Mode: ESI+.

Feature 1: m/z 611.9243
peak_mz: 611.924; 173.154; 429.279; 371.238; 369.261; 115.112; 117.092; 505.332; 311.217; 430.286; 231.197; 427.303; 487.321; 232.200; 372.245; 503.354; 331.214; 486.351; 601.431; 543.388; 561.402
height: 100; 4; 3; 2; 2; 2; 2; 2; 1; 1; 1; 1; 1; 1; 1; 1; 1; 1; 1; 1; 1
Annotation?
Small ions: 117.092 C6H13O2+, 115.112 C7H15O+. RT 8.4 min.

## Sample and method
Source: Homo sapiens
MS platform: maXis
Sample: side: Right; treatment: immunosuppressant therapy after organ transplant; clinical group: transplant recipients, chronic illness; time: clinic visit; material: axilla skin swab; extract: methanol 100%; method: reverse phase C18, ESI positive, maXis Impact HD
Title: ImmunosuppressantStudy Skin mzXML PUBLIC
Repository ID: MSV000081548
